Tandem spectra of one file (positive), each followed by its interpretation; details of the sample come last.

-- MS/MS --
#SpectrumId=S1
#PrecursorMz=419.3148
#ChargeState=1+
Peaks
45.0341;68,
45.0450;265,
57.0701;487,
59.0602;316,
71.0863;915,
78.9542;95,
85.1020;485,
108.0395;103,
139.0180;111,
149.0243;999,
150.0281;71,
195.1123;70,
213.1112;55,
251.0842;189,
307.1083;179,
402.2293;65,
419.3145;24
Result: Low-mass fragments fit 85.1020 C6H13+, 71.0863 C5H11+, 59.0602 C2H7N2+, 57.0701 C4H9+, 45.0341 C2H5O+. No confident formula. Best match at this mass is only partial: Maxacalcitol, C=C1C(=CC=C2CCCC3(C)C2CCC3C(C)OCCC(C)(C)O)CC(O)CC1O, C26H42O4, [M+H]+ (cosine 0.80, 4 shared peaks). RT 6889 s.

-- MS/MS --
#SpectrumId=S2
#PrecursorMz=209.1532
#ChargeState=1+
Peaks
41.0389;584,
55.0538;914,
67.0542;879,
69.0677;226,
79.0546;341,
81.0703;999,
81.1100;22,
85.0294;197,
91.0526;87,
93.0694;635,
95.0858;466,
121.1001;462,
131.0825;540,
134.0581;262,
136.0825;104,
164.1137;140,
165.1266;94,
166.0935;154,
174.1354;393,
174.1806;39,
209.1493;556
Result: Low-mass fragments fit 93.0694 C7H9+, 81.0703 C6H9+, 67.0542 C5H7+, 55.0538 C4H7+, 41.0389 C3H5+. Tentative formulas, best first: C13H21O2+ (64% of fragment height). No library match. RT 6651 s.

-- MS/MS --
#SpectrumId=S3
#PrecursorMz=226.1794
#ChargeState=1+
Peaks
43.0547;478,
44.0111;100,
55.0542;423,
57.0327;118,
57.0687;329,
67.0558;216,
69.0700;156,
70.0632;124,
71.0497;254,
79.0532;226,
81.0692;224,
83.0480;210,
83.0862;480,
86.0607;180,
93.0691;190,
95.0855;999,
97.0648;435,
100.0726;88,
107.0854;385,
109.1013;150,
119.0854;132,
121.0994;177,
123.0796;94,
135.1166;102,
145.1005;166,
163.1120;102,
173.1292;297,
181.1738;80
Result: Losses from the precursor: C3H9NO2 to 135.1166. Composition C13H24NO2+; not identified further. This scan alone may not settle the call. (p = 0.98). RT 6512 s.

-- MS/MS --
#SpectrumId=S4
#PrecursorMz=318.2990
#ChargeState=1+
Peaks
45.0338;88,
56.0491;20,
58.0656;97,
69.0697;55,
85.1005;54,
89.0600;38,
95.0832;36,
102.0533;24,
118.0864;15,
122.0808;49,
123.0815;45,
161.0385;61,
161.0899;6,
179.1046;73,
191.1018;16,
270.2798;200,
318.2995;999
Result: Tentative composition C18H40NO3+. (p = 0.76). RT 6715 s.
Chance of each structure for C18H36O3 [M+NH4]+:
  2-hydroxyoctadecanoate, CCCCCCCCCCCCCCCCC(O)C(=O)O 0.09
  9-hydroxy-octadecanoate, CCCCCCCCCC(O)CCCCCCCC(=O)O 0.05
  not listed 0.86

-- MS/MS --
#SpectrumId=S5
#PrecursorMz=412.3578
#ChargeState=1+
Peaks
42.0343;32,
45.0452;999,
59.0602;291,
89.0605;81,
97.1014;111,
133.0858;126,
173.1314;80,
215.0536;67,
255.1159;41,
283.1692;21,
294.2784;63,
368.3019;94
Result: Low-mass fragments fit 97.1014 C7H13+, 89.0605 C4H9O2+, 59.0602 C2H7N2+. No confident formula. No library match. RT 6999 s.

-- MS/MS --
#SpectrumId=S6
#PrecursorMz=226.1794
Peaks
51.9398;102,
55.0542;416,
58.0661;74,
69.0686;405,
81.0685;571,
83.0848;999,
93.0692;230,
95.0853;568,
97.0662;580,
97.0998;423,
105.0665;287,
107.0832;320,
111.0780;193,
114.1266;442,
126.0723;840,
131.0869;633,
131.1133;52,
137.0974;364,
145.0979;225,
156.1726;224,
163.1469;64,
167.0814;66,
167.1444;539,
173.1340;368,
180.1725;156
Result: Composition C13H24NO2+; not identified further. This scan alone may not settle the call. RT 7038 s.

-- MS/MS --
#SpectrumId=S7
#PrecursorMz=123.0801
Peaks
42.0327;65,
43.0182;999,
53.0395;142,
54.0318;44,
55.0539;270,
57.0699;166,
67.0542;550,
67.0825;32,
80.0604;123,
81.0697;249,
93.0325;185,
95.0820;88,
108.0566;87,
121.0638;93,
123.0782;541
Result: Losses from the precursor: C2H2O to 81.0697. Low-mass fragments fit 81.0697 C6H9+, 67.0542 C5H7+, 57.0699 C4H9+, 55.0539 C4H7+, 43.0182 C2H3O+. Tentative formulas, best first: C8H11O+ (76% of fragment height). Top candidate: [M+H]+ of C8H10O. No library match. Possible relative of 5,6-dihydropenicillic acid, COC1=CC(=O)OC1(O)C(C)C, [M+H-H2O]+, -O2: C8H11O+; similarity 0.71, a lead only. RT 6440 s.

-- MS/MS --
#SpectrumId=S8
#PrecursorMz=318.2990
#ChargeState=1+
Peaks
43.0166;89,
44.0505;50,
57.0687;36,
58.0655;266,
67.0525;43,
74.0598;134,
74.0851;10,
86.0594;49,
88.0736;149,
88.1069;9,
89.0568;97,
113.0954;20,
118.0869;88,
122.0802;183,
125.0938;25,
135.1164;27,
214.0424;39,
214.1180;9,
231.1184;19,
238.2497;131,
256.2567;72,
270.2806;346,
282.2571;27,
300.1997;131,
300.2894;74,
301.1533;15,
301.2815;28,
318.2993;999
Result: Losses from the precursor: H2O to 300.2894. Fragments: 270.2806 C17H36NO+, 122.0802 C4H12NO3+, 74.0598 C3H8NO+, 58.0655 C3H8N+. Likely formula C18H39NO3 ([M+H]+, ion C18H40NO3+). (p = 0.79). RT 6297 s.

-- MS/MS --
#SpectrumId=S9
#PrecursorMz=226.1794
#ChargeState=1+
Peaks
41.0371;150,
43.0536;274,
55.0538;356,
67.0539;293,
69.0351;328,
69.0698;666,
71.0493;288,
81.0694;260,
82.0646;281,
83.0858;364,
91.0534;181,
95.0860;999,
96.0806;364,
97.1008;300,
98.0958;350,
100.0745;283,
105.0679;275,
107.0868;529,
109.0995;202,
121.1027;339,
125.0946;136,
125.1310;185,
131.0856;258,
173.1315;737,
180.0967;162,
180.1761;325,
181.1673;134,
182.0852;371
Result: Main product ions: 173.1315 C13H17+, 95.0860 C7H11+, 69.0698 C5H9+. Tentative composition C13H24NO2+. (p = 0.83). RT 6547 s.

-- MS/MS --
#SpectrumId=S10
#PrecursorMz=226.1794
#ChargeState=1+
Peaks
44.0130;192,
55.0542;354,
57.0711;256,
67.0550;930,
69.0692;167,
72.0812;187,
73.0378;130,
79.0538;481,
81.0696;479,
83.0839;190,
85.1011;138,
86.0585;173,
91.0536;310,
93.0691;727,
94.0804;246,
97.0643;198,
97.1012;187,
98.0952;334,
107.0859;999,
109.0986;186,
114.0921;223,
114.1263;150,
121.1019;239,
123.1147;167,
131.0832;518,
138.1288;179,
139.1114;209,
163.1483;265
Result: Tentative composition C13H24NO2+. (p = 0.66). RT 6302 s.

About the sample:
Organism or sample type: Homo sapiens
MS platform: 6545 Q-TOF LC/MS
Run details: dose: 15 uL injection
Data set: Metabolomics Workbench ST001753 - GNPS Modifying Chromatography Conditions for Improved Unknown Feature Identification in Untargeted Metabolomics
Keywords: GNPS
Accession: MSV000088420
